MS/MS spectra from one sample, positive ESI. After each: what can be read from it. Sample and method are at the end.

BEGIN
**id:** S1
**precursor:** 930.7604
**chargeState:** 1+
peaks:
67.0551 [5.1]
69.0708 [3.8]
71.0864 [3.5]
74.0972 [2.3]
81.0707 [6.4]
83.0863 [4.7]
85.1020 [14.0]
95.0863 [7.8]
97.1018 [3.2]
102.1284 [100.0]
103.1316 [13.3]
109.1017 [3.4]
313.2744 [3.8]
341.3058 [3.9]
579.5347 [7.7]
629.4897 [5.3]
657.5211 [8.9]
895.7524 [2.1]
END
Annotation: Ion formula probably C58H101NNaO6+. Another ion of the same compound would help confirm this. Estimated probability 0.72. tR 15.9 min.
Peaks: m/z 67.0551 C5H7+; m/z 81.0707 C6H9+; m/z 83.0863 C6H11+; m/z 85.1020 C6H13+; m/z 95.0863 C7H11+; m/z 102.1284 C6H16N+; m/z 629.4897 C41H66NaO3+; m/z 657.5211 C43H70NaO3+

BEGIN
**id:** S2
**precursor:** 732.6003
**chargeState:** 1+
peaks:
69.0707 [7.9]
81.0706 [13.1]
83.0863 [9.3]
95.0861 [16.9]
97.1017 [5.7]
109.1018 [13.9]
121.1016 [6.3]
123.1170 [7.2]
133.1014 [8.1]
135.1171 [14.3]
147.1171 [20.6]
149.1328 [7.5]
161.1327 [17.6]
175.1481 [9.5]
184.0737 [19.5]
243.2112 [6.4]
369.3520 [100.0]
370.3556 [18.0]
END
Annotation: Formula candidates: C41H82NO9+ 0.68. If right, neutral C41H81NO9, [M+H]+. Assuming C41H82NO9+: fragment formulas: 369.3520 C27H45+, 243.2112 C18H27+, 175.1481 C13H19+, 161.1327 C12H17+, 149.1328 C11H17+, 147.1171 C11H15+, 135.1171 C10H15+, 133.1014 C10H13+, 123.1170 C9H15+, 121.1016 C9H13+, 109.1018 C8H13+, 97.1017 C7H13+, 95.0861 C7H11+, 83.0863 C6H11+, 81.0706 C6H9+, 69.0707 C5H9+. tR 15.9 min.

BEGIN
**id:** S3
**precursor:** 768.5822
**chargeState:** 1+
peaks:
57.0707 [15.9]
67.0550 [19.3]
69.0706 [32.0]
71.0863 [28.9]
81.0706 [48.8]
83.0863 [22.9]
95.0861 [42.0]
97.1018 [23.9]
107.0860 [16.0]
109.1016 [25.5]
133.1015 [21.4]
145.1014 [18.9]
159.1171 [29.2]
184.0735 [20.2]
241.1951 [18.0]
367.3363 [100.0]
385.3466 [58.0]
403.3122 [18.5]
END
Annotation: Ion formula probably C40H82NO12+. This spectrum alone may not be enough to confirm it. Estimated probability 0.60. tR 15.9 min.
Peaks: m/z 57.0707 C4H9+; m/z 67.0550 C5H7+; m/z 69.0706 C5H9+; m/z 71.0863 C5H11+; m/z 81.0706 C6H9+; m/z 83.0863 C6H11+; m/z 95.0861 C7H11+; m/z 97.1018 C7H13+; m/z 107.0860 C8H11+; m/z 109.1016 C8H13+; m/z 133.1015 C10H13+; m/z 145.1014 C11H13+; m/z 159.1171 C12H15+; m/z 241.1951 C18H25+; m/z 367.3363 C27H43+; m/z 385.3466 C27H45O+
Ranked candidates for C40H78O12 [M+NH4]+: 23% CCCCCCCCCCCC(=O)OCCOCCOCCOCCOCCOCCOCCOCCOCCOC(=O)CCCCCCCCC; 77% none of these

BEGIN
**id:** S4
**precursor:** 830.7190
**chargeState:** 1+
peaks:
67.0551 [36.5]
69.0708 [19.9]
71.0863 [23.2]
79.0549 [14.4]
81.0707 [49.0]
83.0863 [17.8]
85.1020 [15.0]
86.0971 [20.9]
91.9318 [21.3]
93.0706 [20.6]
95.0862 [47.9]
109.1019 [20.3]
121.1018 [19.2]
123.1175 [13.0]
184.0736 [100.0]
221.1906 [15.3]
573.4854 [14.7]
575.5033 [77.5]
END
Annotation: By mass alone: 123.1175 C9H15+, 121.1018 C9H13+, 109.1019 C8H13+, 95.0862 C7H11+, 93.0706 C7H9+, 86.0971 C5H12N+, 85.1020 C6H13+, 83.0863 C6H11+, 81.0707 C6H9+, 79.0549 C6H7+, 71.0863 C5H11+, 69.0708 C5H9+, 67.0551 C5H7+. tR 15.9 min.

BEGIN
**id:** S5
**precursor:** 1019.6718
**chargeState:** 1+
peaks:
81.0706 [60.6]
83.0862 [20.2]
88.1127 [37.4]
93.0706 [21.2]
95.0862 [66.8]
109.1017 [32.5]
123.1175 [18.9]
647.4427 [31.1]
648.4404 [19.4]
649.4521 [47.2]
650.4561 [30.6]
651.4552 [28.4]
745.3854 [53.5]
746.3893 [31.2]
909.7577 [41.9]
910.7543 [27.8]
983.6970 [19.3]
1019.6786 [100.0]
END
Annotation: Losses from the precursor: HCl to 983.6970. By mass alone: 123.1175 C9H15+, 109.1017 C8H13+, 95.0862 C7H11+, 93.0706 C7H9+, 88.1127 C5H14N+, 83.0862 C6H11+, 81.0706 C6H9+. tR 15.9 min.

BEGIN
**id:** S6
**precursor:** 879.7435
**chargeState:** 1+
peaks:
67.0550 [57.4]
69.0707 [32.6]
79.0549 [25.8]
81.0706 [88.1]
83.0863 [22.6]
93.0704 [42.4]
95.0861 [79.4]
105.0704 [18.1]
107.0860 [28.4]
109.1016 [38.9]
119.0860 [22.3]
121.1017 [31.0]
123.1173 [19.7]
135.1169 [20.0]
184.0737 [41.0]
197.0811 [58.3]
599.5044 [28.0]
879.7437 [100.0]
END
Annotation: By mass alone: 123.1173 C9H15+, 121.1017 C9H13+, 119.0860 C9H11+, 109.1016 C8H13+, 107.0860 C8H11+, 105.0704 C8H9+, 95.0861 C7H11+, 93.0704 C7H9+, 83.0863 C6H11+, 81.0706 C6H9+, 79.0549 C6H7+, 69.0707 C5H9+, 67.0550 C5H7+. tR 15.9 min.

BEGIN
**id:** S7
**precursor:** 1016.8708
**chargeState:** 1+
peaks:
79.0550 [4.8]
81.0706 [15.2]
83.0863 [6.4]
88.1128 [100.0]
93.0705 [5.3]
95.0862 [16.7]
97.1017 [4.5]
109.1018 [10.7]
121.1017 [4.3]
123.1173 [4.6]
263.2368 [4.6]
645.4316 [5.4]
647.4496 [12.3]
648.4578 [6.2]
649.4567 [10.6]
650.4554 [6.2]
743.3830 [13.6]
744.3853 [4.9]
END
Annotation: By mass alone: 109.1018 C8H13+, 95.0862 C7H11+, 93.0705 C7H9+, 88.1128 C5H14N+, 83.0863 C6H11+, 81.0706 C6H9+. tR 15.9 min.

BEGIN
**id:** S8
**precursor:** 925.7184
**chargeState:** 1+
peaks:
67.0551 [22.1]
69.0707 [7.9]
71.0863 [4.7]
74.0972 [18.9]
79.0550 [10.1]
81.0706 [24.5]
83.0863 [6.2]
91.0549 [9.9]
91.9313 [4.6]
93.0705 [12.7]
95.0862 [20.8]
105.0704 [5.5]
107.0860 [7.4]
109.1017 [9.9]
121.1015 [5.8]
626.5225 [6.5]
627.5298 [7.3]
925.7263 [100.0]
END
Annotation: Ion formula probably C59H98NaO6+. tR 16.0 min.
Peaks: m/z 67.0551 C5H7+; m/z 69.0707 C5H9+; m/z 71.0863 C5H11+; m/z 79.0550 C6H7+; m/z 81.0706 C6H9+; m/z 83.0863 C6H11+; m/z 91.0549 C7H7+; m/z 93.0705 C7H9+; m/z 95.0862 C7H11+; m/z 105.0704 C8H9+; m/z 107.0860 C8H11+; m/z 109.1017 C8H13+; m/z 121.1015 C9H13+; m/z 925.7263 C59H98NaO6+ precursor

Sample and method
Source: Homo sapiens
Mass spectrometer: Q-Exactive
Preparation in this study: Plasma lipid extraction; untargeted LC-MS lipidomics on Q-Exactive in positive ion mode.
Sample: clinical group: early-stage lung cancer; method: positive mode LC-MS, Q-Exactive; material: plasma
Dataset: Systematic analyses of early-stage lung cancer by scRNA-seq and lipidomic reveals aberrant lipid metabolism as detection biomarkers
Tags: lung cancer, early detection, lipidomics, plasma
